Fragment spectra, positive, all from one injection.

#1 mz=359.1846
**top [over 50%]** 191.0693 [C11H11O3+] 231.1020 [C14H15O3+] 299.1642 [C19H23O3+ (C2H4O2 lost)]
**high [15 to 50%]** 111.1129 157.1000 175.0745 [C11H11O2+] 183.0798 [C13H11O+] 192.0871 232.1088 [C14H16O3+•] 235.1459 243.0990 253.1590 [C18H21O+] 254.1636 359.1852 [precursor]
Result: C21H27O5+; most likely C21H26O5 as [M+H]+. No structure assigned. It comes off at 311 s.
Possible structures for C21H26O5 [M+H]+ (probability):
COC(=O)C1(C)CCCC2(C)C1CCC13OC1C1=C(C)C(=O)OC1=CC23 11%
COC(=O)C1(C)CCCC2(C)c3ccc(C(C)C(=O)O)cc3C(=O)CC12 (in silico) 8%
something else 81%

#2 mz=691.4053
**top [over 50%]** 439.3190 [C29H43O3+] 451.3243 469.3279 [C30H45O4+]
**high [15 to 50%]** 127.0426 163.1460 184.0748 405.3118 421.3158 [C22H45O7+] 440.3269 [C29H44O3+•] 452.3224 470.3296 511.3378 529.3488 [C32H49O6+] 631.3704
Result: Tentative composition C38H59O11+. It comes off at 317 s.
Possible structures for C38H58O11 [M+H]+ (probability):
CC(=O)OCC1OC(OC2CCC3(C)C(CCC4(C)C3C(=O)C=C3C5CC(C)(C(=O)O)CCC5(C)CCC34C)C2(C)CO)C(O)C(O)C1O 10%
something else 90%

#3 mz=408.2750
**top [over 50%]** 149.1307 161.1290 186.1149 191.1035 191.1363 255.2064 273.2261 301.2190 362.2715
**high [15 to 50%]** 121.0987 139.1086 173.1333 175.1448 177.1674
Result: Composition C23H38NO5+; not identified further. Much of the strong signal is not assigned to this ion. It comes off at 320 s.

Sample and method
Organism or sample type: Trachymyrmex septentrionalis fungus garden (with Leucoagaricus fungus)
Mass spectrometer: maXis
Method: UPLC C18 reversed phase, maXis Q-TOF, ESI positive
Latitude and longitude as deposited: 34.58 N, 78.45 W
Material: fungus garden
Health: healthy
Setting: North Carolina (colony collection site)
Extract: dichloromethane-methanol 2:1
Title: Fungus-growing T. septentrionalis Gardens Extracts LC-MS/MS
